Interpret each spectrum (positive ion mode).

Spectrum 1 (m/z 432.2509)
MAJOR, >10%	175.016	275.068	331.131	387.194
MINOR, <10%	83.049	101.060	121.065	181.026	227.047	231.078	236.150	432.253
Neutral losses: C2H7N to 387.194. Low-mass fragments fit 83.049 C5H7O+. Candidate ion formulas, none certain: C21H39NO6P+ (score 0.50, explains 100%). tR 9.4 min.

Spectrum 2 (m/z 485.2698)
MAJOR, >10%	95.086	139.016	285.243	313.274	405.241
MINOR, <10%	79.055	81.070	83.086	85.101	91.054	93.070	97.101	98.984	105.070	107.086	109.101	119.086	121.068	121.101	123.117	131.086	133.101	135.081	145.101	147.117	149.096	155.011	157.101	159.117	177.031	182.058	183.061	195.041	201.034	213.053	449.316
Low-mass fragments fit 109.101 C8H13+, 95.086 C7H11+, 85.101 C6H13+, 81.070 C6H9+. tR 9.5 min.

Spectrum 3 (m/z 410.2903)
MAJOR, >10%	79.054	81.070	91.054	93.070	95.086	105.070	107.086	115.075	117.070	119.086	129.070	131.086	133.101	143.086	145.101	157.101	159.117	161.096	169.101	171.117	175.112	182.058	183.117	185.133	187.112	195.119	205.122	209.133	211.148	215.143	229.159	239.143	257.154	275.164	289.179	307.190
C23H40NO5+; most likely C23H36O5 as [M+NH4]+. No structure assigned. This scan alone may not settle the call. tR 9.4 min.
Peak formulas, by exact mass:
307.190 C18H27O4+ (loss of C5H13NO)
215.143 C15H19O+ (loss of C8H21NO4)
211.148 C16H19+ (loss of C7H21NO5)
209.133 C16H17+
205.122 C13H17O2+
187.112 C13H15O+
185.133 C14H17+
183.117 C14H15+
182.058 C9H10O4+•
175.112 C12H15O+
171.117 C13H15+
169.101 C13H13+
161.096 C11H13O+
159.117 C12H15+
157.101 C12H13+
145.101 C11H13+
143.086 C11H11+
133.101 C10H13+
131.086 C10H11+
129.070 C10H9+
119.086 C9H11+
117.070 C9H9+
115.075 C6H11O2+
107.086 C8H11+
105.070 C8H9+
95.086 C7H11+
93.070 C7H9+
91.054 C7H7+
81.070 C6H9+
79.054 C6H7+

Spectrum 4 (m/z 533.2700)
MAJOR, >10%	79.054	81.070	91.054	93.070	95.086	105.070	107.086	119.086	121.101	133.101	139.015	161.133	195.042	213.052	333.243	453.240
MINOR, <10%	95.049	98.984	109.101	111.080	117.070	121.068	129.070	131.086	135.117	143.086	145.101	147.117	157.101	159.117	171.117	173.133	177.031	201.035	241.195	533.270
Low-mass fragments fit 161.133 C12H17+, 159.117 C12H15+, 147.117 C11H15+, 145.101 C11H13+, 135.117 C10H15+, 133.101 C10H13+, 131.086 C10H11+, 121.101 C9H13+, 119.086 C9H11+, 117.070 C9H9+, 109.101 C8H13+, 107.086 C8H11+, 105.070 C8H9+, 95.086 C7H11+, 93.070 C7H9+, 91.054 C7H7+, 81.070 C6H9+, 79.054 C6H7+. Commonly read as 91.054 (benzyl or tropylium), though other structures fit. Candidate ion formulas, none certain: C26H46O7PS+ (score 0.10, explains 100%). tR 9.3 min.

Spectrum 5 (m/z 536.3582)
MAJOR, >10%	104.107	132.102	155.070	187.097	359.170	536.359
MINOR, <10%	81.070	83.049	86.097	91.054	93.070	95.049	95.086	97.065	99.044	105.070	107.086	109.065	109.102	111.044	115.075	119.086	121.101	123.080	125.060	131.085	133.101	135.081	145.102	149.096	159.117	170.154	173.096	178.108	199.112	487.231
Likely LDGCC 20:5, CCC=CCC=CCC=CCC=CCC=CCCCC(=O)OCC(O)COC(OCC[N+](C)(C)C)C(=O)[O-] or a close isomer (C30H49NO7, [M+H]+). tR 9.5 min.
Structure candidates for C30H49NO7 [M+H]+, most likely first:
28% LDGCC 20:5, CCC=CCC=CCC=CCC=CCC=CCCCC(=O)OCC(O)COC(OCC[N+](C)(C)C)C(=O)[O-]
72% not listed
Peak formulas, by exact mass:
536.359 C30H50NO7+ (precursor)
187.097 C9H15O4+
178.108 C7H16NO4+
170.154 C10H20NO+
155.070 C8H11O3+
132.102 C6H14NO2+
119.086 C9H11+
111.044 C6H7O2+
107.086 C8H11+
104.107 C5H14NO+
93.070 C7H9+
86.097 C5H12N+
81.070 C6H9+

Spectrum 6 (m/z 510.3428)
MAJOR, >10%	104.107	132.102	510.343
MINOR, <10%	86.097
Likely LDGCC 18:4, CCC=CCC=CCC=CCC=CCCCCC(=O)OCC(O)COC(OCC[N+](C)(C)C)C(=O)[O-] or a close isomer (C28H47NO7, [M+H]+). tR 9.3 min.
Structure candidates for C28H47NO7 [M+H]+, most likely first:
78% LDGCC 18:4, CCC=CCC=CCC=CCC=CCCCCC(=O)OCC(O)COC(OCC[N+](C)(C)C)C(=O)[O-]
22% not listed
Peak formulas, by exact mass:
510.343 C28H48NO7+ (precursor)
132.102 C6H14NO2+
104.107 C5H14NO+

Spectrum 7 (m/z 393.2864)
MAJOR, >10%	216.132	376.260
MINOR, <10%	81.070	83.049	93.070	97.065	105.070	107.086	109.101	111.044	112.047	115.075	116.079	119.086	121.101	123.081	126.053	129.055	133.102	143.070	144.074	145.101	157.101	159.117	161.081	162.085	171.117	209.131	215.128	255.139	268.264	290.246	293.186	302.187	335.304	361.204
Ion formula probably C21H37N4O3+. tR 9.4 min.
Structure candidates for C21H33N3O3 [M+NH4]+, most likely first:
43% CC(C)(C)C(=O)Nc1cc(NC(=O)C(C)(C)C)cc(NC(=O)C(C)(C)C)c1
57% not listed
Peak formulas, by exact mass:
376.260 C21H34N3O3+ (loss of NH3)
143.070 C7H11O3+
115.075 C6H11O2+
111.044 C6H7O2+

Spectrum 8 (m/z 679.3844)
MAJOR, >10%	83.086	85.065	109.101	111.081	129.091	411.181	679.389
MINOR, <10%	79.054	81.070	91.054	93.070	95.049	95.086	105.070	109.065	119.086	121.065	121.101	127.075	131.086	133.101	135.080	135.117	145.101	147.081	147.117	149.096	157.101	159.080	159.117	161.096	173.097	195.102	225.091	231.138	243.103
Ion formula probably C40H55O9+. tR 9.3 min.
Peak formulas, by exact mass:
679.389 C40H55O9+ (precursor)
411.181 C24H27O6+
231.138 C15H19O2+
225.091 C15H13O2+
195.102 C11H15O3+
173.097 C12H13O+
161.096 C11H13O+
159.117 C12H15+
159.080 C11H11O+
157.101 C12H13+
149.096 C10H13O+
147.117 C11H15+
147.081 C10H11O+
145.101 C11H13+
135.117 C10H15+
135.080 C9H11O+
133.101 C10H13+
131.086 C10H11+
129.091 C7H13O2+
127.075 C7H11O2+
121.101 C9H13+
121.065 C8H9O+
119.086 C9H11+
111.081 C7H11O+
109.101 C8H13+
109.065 C7H9O+
105.070 C8H9+
95.086 C7H11+
95.049 C6H7O+
93.070 C7H9+
91.054 C7H7+
85.065 C5H9O+
83.086 C6H11+
81.070 C6H9+
79.054 C6H7+

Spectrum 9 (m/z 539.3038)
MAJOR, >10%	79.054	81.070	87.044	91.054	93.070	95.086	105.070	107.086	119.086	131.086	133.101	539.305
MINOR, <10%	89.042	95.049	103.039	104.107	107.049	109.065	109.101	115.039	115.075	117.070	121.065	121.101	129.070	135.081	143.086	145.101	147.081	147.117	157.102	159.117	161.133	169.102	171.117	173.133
Candidate ion formulas, none certain: C29H47O7S+ (score 0.84, explains 100%). The first would be C29H46O7S as [M+H]+. Assuming C29H47O7S+: peaks explained: 173.133 C13H17+, 171.117 C13H15+, 169.102 C13H13+, 161.133 C12H17+, 159.117 C12H15+, 157.102 C12H13+, 147.117 C11H15+, 147.081 C10H11O+, 145.101 C11H13+, 143.086 C11H11+, 135.081 C9H11O+, 133.101 C10H13+, 131.086 C10H11+, 129.070 C10H9+, 121.101 C9H13+, 121.065 C8H9O+, 119.086 C9H11+, 117.070 C9H9+, 115.075 C6H11O2+, 115.039 C5H7O3+, 109.101 C8H13+, 109.065 C7H9O+, 107.086 C8H11+, 107.049 C7H7O+, 105.070 C8H9+, 103.039 C4H7O3+, 95.086 C7H11+, 95.049 C6H7O+, 93.070 C7H9+, 91.054 C7H7+, 89.042 C4H9S+, 87.044 C4H7O2+, 81.070 C6H9+, 79.054 C6H7+. tR 9.5 min.

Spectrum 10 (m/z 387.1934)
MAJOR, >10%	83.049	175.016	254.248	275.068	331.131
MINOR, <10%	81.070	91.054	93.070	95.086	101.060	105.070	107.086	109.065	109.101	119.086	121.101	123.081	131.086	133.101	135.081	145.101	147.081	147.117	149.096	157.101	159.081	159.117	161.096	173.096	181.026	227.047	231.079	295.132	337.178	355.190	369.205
C21H27N2O5+; most likely C21H26N2O5 as [M+H]+. No structure assigned. Some main peaks are unassigned, so the spectrum may be mixed. tR 9.4 min.

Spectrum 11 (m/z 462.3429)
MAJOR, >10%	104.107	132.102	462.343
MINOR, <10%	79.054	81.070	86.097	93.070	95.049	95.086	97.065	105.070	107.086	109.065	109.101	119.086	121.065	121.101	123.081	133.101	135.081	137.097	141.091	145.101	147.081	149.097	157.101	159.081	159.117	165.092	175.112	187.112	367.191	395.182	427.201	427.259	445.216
Tentatively LDGCC 14:0, CCCCCCCCCCCCCC(=O)OCC(O)COC(OCC[N+](C)(C)C)C(=O)[O-] or a related isomer (C24H47NO7, [M+H]+). tR 9.5 min.
Structure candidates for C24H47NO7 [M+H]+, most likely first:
43% LDGCC 14:0, CCCCCCCCCCCCCC(=O)OCC(O)COC(OCC[N+](C)(C)C)C(=O)[O-]
57% not listed
Peak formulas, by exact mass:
462.343 C24H48NO7+ (precursor)
132.102 C6H14NO2+
104.107 C5H14NO+
95.086 C7H11+

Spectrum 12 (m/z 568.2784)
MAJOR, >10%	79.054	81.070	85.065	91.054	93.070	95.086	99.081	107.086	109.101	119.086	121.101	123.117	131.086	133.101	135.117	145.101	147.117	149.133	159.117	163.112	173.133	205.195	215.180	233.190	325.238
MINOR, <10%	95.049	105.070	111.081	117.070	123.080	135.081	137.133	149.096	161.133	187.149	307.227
Tentatively the lipid SQMG 16:3 (C25H42O11S, [M+NH4]+). tR 9.4 min.
Peak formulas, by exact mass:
325.238 C19H33O4+
307.227 C19H31O3+
233.190 C16H25O+
215.180 C16H23+
205.195 C15H25+
187.149 C14H19+
173.133 C13H17+
163.112 C11H15O+
161.133 C12H17+
159.117 C12H15+
149.133 C11H17+
149.096 C10H13O+
147.117 C11H15+
145.101 C11H13+
137.133 C10H17+
135.117 C10H15+
135.081 C9H11O+
133.101 C10H13+
131.086 C10H11+
123.117 C9H15+
123.080 C8H11O+
121.101 C9H13+
119.086 C9H11+
117.070 C9H9+
111.081 C7H11O+
109.101 C8H13+
107.086 C8H11+
105.070 C8H9+
99.081 C6H11O+
95.086 C7H11+
95.049 C6H7O+
93.070 C7H9+
91.054 C7H7+
85.065 C5H9O+
81.070 C6H9+
79.054 C6H7+

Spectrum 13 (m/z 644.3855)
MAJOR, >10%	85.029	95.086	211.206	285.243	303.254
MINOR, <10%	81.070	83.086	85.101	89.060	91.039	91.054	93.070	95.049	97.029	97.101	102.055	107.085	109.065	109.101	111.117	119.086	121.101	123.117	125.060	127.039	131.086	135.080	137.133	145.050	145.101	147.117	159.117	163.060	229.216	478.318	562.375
Ion formula probably C29H58NO14+. tR 9.4 min.
Peak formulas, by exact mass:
303.254 C17H35O4+
285.243 C17H33O3+
211.206 C14H27O+
163.060 C6H11O5+
145.050 C6H9O4+
127.039 C6H7O3+
123.117 C9H15+
109.101 C8H13+
97.101 C7H13+
97.029 C5H5O2+
95.086 C7H11+
91.039 C3H7O3+
85.101 C6H13+
85.029 C4H5O2+
81.070 C6H9+

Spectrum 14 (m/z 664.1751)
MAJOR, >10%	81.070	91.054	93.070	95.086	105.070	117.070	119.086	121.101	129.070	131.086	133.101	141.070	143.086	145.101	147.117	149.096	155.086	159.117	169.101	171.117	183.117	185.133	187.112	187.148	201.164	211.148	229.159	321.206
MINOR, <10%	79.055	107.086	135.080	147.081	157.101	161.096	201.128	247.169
Low-mass fragments fit 171.117 C13H15+, 169.101 C13H13+, 159.117 C12H15+, 157.101 C12H13+, 155.086 C12H11+, 149.096 C10H13O+, 147.117 C11H15+, 145.101 C11H13+, 143.086 C11H11+, 141.070 C11H9+, 135.080 C9H11O+, 133.101 C10H13+, 131.086 C10H11+, 129.070 C10H9+, 121.101 C9H13+, 119.086 C9H11+, 117.070 C9H9+, 107.086 C8H11+, 105.070 C8H9+, 95.086 C7H11+, 93.070 C7H9+, 91.054 C7H7+, 81.070 C6H9+, 79.055 C6H7+. Commonly read as 91.054 (benzyl or tropylium), though other structures fit. Candidate ion formulas, none certain: C25H35N3O16P+ (score 0.09, explains 100%). tR 9.6 min.

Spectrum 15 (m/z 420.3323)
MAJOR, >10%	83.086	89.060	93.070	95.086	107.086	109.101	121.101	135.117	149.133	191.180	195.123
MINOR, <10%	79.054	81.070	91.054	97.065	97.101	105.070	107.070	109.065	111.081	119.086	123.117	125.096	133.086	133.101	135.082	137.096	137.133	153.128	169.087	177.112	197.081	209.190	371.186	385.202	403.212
C22H46NO6+; most likely C22H42O6 as [M+NH4]+. No structure assigned. tR 9.6 min.
Peak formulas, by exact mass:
197.081 C10H13O4+
195.123 C8H19O5+
191.180 C14H23+
169.087 C9H13O3+
153.128 C10H17O+
149.133 C11H17+
135.117 C10H15+
121.101 C9H13+
119.086 C9H11+
109.101 C8H13+
107.086 C8H11+
107.070 C4H11O3+
95.086 C7H11+
93.070 C7H9+
83.086 C6H11+

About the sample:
Source given for the study: Ocean Environmental Samples
Acquired on: Q Exactive
Study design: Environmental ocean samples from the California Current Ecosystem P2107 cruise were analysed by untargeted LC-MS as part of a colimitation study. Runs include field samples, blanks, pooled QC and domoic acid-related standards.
Method: Q Exactive
Project: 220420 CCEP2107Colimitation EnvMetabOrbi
Keywords: Ocean
